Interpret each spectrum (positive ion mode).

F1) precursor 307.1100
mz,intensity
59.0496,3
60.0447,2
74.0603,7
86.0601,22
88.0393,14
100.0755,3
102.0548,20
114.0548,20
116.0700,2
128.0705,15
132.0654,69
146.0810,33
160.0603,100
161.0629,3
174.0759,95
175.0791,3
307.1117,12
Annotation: Low-mass fragments fit 146.0810 C6H12NO3+, 132.0654 C5H10NO3+, 128.0705 C6H10NO2+, 114.0548 C5H8NO2+, 102.0548 C4H8NO2+, 88.0393 C3H6NO2+, 86.0601 C4H8NO+, 74.0603 C3H8NO+. It comes off at 27 s.

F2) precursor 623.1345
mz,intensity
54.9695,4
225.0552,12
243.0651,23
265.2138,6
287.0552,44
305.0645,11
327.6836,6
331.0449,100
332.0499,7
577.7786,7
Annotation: Ranked ion formulas (unconfirmed): C26H27N2O16+ 0.25; C22H33NaO17P+ 0.17. It comes off at 52 s.

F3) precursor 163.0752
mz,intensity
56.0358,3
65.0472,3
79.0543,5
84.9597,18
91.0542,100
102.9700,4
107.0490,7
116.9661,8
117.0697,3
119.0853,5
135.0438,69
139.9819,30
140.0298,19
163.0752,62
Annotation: C10H11O2+; most likely C10H10O2 as [M+H]+. No structure assigned. Estimated probability 0.86. It comes off at 134 s.
Chance of each structure for C10H10O2 [M+H]+: 0.09 6-Methyl-4-chromanone, Cc1ccc2c(c1)C(=O)CCO2 | 0.04 5-hydroxy-2-[(E)-prop-1-enyl]benzaldehyde, CC=Cc1ccc(O)cc1C=O | 0.87 other
Peak assignments: 79.0543 C6H7+ | 91.0542 C7H7+ | 107.0490 C7H7O+ | 119.0853 C9H11+ | 135.0438 C8H7O2+ | 163.0752 C10H11O2+ precursor

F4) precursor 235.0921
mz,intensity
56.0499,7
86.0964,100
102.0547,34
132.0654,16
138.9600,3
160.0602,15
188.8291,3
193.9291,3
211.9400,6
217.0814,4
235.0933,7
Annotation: Tentatively Ethylenediaminetriacetic acid, O=C(O)CNCCN(CC(=O)O)CC(=O)O (C8H14N2O6, [M+H]+). Likely class: Carboxylic acids and derivatives. Estimated probability 0.65. It comes off at 144 s.
Chance of each structure for C8H14N2O6 [M+H]+: 0.65 Ethylenediaminetriacetic acid, O=C(O)CNCCN(CC(=O)O)CC(=O)O | 0.35 other
Peak assignments: 56.0499 C3H6N+ | 86.0964 C5H12N+ | 102.0547 C4H8NO2+ | 132.0654 C5H10NO3+ | 160.0602 C6H10NO4+ | 217.0814 C8H13N2O5+ | 235.0933 C8H15N2O6+ precursor

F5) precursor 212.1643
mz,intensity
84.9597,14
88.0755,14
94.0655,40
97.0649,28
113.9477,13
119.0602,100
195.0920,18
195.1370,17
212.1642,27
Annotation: Tentative composition C12H22NO2+. It comes off at 172 s.

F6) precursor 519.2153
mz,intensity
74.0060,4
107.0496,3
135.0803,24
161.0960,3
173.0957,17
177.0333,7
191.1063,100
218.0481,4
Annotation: Ranked ion formulas (unconfirmed): C34H31O5+ 0.67; C26H35N2O7S+ 0.31. Assuming C34H31O5+: peaks explained: 191.1063 C12H15O2+, 173.0957 C12H13O+, 135.0803 C9H11O+. It comes off at 260 s.

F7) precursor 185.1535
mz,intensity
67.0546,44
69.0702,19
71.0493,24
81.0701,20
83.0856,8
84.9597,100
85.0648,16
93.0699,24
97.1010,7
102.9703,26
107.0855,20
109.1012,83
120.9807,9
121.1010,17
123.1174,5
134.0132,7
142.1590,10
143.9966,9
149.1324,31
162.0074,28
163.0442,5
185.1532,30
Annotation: The ion is C11H21O2+. Estimated probability 1.00. It comes off at 262 s.
Chance of each structure: 0.11 undecane-2,10-dione, CC(=O)CCCCCCCC(C)=O as [M+H]+ | 0.04 4,6-dihydroxy-9-methyldecan-2-one, CC(=O)CC(O)CC(O)CCC(C)C as [M+H-H2O]+ | 0.85 other
Peak assignments: 67.0546 C5H7+ | 69.0702 C5H9+ | 71.0493 C4H7O+ | 81.0701 C6H9+ | 83.0856 C6H11+ | 85.0648 C5H9O+ | 93.0699 C7H9+ | 97.1010 C7H13+ | 107.0855 C8H11+ | 109.1012 C8H13+ | 121.1010 C9H13+ | 123.1174 C9H15+ | 149.1324 C11H17+ | 185.1532 C11H21O2+ precursor

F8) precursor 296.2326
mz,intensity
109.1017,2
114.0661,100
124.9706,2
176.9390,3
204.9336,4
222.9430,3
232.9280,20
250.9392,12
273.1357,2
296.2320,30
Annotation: Low-mass fragments fit 114.0661 C4H8N3O+. Ranked ion formulas (unconfirmed): C16H30N3O2+ 0.12. It comes off at 278 s.

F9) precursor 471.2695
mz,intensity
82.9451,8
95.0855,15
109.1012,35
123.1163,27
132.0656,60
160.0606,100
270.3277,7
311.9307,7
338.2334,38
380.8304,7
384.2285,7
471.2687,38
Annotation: Low-mass fragments fit 160.0606 C6H10NO4+, 132.0656 C5H10NO3+, 123.1163 C9H15+, 109.1012 C8H13+, 95.0855 C7H11+. Ranked ion formulas (unconfirmed): C23H39N2O8+ 0.45. It comes off at 297 s.

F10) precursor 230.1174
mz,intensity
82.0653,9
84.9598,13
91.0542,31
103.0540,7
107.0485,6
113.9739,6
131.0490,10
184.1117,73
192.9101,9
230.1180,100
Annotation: Tentatively 2-(2-methylpyrrol-1-yl)-3-phenylpropanoic acid, Cc1cccn1C(Cc1ccccc1)C(=O)O (C14H15NO2, [M+H]+). Likely class: Phenylpropanoic acids. Estimated probability 0.54. It comes off at 299 s.
Chance of each structure for C14H15NO2 [M+H]+: 0.54 2-(2-methylpyrrol-1-yl)-3-phenylpropanoic acid, Cc1cccn1C(Cc1ccccc1)C(=O)O | 0.03 Cc1ccn(C(Cc2ccccc2)C(=O)O)c1 (in silico) | 0.43 other
Peak assignments: 82.0653 C5H8N+ | 91.0542 C7H7+ | 103.0540 C8H7+ | 107.0485 C7H7O+ | 131.0490 C9H7O+ | 184.1117 C13H14N+ | 230.1180 C14H16NO2+ precursor

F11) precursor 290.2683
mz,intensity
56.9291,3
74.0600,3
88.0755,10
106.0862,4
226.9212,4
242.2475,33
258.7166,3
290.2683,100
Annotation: Tentatively N,N-bis(2-hydroxyethyl)dodecan-1-amine oxide, CCCCCCCCCCCC[N+]([O-])(CCO)CCO or a related isomer (C16H35NO3, [M+H]+). Likely class: Organonitrogen compounds. Estimated probability 0.59. It comes off at 306 s.
Chance of each structure for C16H35NO3 [M+H]+: 0.59 N,N-bis(2-hydroxyethyl)dodecan-1-amine oxide, CCCCCCCCCCCC[N+]([O-])(CCO)CCO | 0.41 other
Peak assignments: 74.0600 C3H8NO+ | 88.0755 C4H10NO+ | 106.0862 C4H12NO2+ | 242.2475 C15H32NO+ | 290.2683 C16H36NO3+ precursor

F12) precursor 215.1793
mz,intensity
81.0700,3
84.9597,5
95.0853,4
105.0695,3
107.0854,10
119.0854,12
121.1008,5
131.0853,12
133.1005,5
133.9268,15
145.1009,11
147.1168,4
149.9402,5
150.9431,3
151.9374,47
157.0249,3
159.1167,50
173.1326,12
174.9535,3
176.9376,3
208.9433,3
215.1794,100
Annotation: The ion is C16H23+. A better scan would help confirm this. Estimated probability 0.98. It comes off at 314 s.
Peak assignments: 81.0700 C6H9+ | 95.0853 C7H11+ | 105.0695 C8H9+ | 107.0854 C8H11+ | 119.0854 C9H11+ | 121.1008 C9H13+ | 131.0853 C10H11+ | 133.1005 C10H13+ | 145.1009 C11H13+ | 147.1168 C11H15+ | 159.1167 C12H15+ | 173.1326 C13H17+ | 215.1794 C16H23+ precursor

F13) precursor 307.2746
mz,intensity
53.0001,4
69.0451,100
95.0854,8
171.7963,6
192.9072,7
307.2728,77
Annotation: C19H35N2O+; most likely C19H34N2O as [M+H]+. No structure assigned. A better scan would help confirm this. Estimated probability 0.84. It comes off at 354 s.
Chance of each structure for C19H34N2O [M+H]+: 0.27 16-imidazol-1-ylhexadecanal, O=CCCCCCCCCCCCCCCCn1ccnc1 | 0.73 other
Peak assignments: 69.0451 C3H5N2+ | 95.0854 C7H11+ | 307.2728 C19H35N2O+ precursor

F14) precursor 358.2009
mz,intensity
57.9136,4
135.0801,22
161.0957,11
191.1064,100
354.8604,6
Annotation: Likely Bisphenol A diglycidyl ether, CC(C)(c1ccc(OCC2CO2)cc1)c1ccc(OCC2CO2)cc1 (C21H24O4, [M+NH4]+). Likely class: Benzene and substituted derivatives. Estimated probability 0.89. It comes off at 364 s.
Chance of each structure for C21H24O4 [M+NH4]+: 0.89 Bisphenol A diglycidyl ether, CC(C)(c1ccc(OCC2CO2)cc1)c1ccc(OCC2CO2)cc1 | 0.11 other
Peak assignments: 135.0801 C9H11O+ | 161.0957 C11H13O+ | 191.1064 C12H15O2+ (piece *C(C)(C)c1ccc(OCC2CO2)cc1)

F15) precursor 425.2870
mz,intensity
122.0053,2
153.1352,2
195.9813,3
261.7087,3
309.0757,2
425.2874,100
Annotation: The ion is C22H42NaO6+. This ion alone may not settle the call. It comes off at 444 s.

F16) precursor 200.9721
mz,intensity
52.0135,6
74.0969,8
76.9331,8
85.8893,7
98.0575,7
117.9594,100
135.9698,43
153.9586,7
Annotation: Reads as inorganic or metal-containing ion. Estimated probability 0.80. It comes off at 472 s.

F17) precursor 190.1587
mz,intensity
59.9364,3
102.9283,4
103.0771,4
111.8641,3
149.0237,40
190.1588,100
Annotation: The ion is C13H20N+. A better scan would help confirm this. It comes off at 489 s.

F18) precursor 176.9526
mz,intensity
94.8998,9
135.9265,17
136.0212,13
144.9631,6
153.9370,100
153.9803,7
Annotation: Reads as inorganic or metal-containing ion. Estimated probability 0.80. It comes off at 541 s.

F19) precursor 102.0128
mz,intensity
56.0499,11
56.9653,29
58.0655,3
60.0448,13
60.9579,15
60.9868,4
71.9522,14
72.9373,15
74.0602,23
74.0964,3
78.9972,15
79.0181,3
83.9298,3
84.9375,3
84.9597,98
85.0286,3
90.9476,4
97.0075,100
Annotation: Reads as inorganic or metal-containing ion. Estimated probability 0.80. It comes off at 737 s.

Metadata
Species: Homo sapiens
Instrument: Q Exactive
Study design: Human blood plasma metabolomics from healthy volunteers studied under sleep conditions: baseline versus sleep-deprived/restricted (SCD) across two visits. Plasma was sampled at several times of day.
Sample metadata: sampling clock time: 5:20; material: blood plasma; time: Visit2; method: C18 positive mode Q Exactive; extract: methanol-water (4:1); clinical group: sleep deprivation
Project: ONR Primary - Human-Plasma
Keywords: GNPS, metabolomics, sleep, humans
